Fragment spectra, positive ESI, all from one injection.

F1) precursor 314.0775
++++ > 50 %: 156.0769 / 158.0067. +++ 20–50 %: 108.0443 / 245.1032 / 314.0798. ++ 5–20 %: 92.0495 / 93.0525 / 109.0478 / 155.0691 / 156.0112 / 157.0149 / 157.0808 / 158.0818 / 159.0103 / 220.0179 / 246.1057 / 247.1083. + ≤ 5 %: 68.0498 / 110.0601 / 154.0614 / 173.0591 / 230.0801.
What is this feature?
Small ions: 158.0818 C7H12NO3+, 92.0495 C6H6N+. It comes off at 2.6 min.

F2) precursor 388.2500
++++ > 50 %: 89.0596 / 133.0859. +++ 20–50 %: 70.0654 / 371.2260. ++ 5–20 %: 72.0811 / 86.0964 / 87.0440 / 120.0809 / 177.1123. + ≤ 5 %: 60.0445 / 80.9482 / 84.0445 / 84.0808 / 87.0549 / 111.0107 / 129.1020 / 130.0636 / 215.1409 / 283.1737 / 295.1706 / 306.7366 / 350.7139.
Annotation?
Tentative formulas, best first: C20H38NO4S+ (score 0.68, explains 79%). Assuming C20H38NO4S+: peaks explained: 371.2260 C20H35O4S+, 87.0440 C4H7O2+. It comes off at 2.7 min.

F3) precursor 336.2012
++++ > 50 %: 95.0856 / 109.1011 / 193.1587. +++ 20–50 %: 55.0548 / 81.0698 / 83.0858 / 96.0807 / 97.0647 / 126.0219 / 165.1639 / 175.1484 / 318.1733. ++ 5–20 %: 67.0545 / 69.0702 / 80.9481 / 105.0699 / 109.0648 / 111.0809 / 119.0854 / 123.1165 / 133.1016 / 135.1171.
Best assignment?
Ion formula probably C15H30NO7+. Another ion of the same compound would help confirm this. Estimated probability 0.86. It comes off at 2.7 min.
Peaks: 193.1587 C13H21O+ loss of C2H9NO6; 175.1484 C13H19+ loss of C2H11NO7; 165.1639 C12H21+ loss of C3H9NO7; 135.1171 C10H15+; 133.1016 C10H13+; 123.1165 C9H15+; 119.0854 C9H11+; 111.0809 C7H11O+; 109.1011 C8H13+; 109.0648 C7H9O+; 105.0699 C8H9+; 97.0647 C6H9O+; 96.0807 C6H10N+; 95.0856 C7H11+; 83.0858 C6H11+; 81.0698 C6H9+; 69.0702 C5H9+; 67.0545 C5H7+; 55.0548 C4H7+

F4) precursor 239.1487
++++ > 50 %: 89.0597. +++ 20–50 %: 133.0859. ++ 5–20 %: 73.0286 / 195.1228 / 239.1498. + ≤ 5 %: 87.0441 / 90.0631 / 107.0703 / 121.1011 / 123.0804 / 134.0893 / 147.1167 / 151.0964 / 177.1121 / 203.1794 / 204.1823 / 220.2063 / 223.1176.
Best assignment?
Likely pentaethylene glycol, OCCOCCOCCOCCOCCO (C10H22O6, [M+H]+). Likely class: Organooxygen compounds. Estimated probability 0.87. It comes off at 2.7 min.
Possible structures for C10H22O6 [M+H]+ (probability): pentaethylene glycol, OCCOCCOCCOCCOCCO (87%); other (13%)
Peaks: 239.1498 C10H23O6+ (precursor); 195.1228 C8H19O5+ loss of C2H4O; 133.0859 C6H13O3+ loss of C4H10O3; 89.0597 C4H9O2+ loss of C6H14O4; 73.0286 C3H5O2+ loss of C7H18O4

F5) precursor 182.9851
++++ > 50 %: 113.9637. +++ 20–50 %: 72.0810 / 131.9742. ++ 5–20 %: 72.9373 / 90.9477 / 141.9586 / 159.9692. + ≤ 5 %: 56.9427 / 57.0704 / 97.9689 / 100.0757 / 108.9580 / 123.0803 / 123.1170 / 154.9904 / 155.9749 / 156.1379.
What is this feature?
Reads as inorganic or metal-containing ion. Estimated probability 0.80. It comes off at 2.7 min.

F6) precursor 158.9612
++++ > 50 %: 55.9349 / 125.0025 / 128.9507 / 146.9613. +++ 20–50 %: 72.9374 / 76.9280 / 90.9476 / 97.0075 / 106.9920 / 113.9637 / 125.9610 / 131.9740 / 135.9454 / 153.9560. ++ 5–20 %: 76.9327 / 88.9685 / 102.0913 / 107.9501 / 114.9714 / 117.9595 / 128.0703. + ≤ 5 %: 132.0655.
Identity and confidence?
Reads as inorganic or metal-containing ion. Estimated probability 0.80. It comes off at 2.8 min.

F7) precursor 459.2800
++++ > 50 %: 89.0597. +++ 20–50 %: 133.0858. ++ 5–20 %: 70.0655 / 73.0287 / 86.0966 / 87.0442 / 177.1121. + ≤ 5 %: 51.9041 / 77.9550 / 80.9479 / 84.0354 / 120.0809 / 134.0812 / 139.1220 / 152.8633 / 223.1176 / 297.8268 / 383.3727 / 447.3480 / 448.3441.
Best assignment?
Tentative formulas, best first: C21H39N4O7+ (score 0.10, explains 71%). Small ions: 89.0597 C4H9O2+, 87.0442 C4H7O2+, 86.0966 C5H12N+, 73.0287 C3H5O2+, 70.0655 C4H8N+. Often a marker: 89.0597 (polyethylene glycol unit); isomers are possible. It comes off at 2.8 min.

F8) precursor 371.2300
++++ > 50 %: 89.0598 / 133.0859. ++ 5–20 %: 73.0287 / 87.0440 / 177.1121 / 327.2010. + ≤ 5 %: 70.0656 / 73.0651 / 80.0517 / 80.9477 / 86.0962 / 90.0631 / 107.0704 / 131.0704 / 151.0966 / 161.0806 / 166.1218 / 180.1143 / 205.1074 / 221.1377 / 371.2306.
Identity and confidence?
Likely Octaethylene glycol, OCCOCCOCCOCCOCCOCCOCCOCCO or a close isomer (C16H34O9, [M+H]+). Estimated probability 0.77. It comes off at 2.9 min.
Possible structures for C16H34O9 [M+H]+ (probability): Octaethylene glycol, OCCOCCOCCOCCOCCOCCOCCOCCO (46%); other (54%)
Peaks: 371.2306 C16H35O9+ (precursor); 327.2010 C14H31O8+ loss of C2H4O; 177.1121 C8H17O4+ loss of C8H18O5; 133.0859 C6H13O3+; 89.0598 C4H9O2+; 87.0440 C4H7O2+; 73.0287 C3H5O2+

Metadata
Source given for the study: environmental samples
MS platform: Q Exactive
Preparation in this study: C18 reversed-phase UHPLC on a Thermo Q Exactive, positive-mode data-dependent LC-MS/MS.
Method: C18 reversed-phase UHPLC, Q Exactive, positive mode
Dataset: EMP 500 Metabolomics
Tags: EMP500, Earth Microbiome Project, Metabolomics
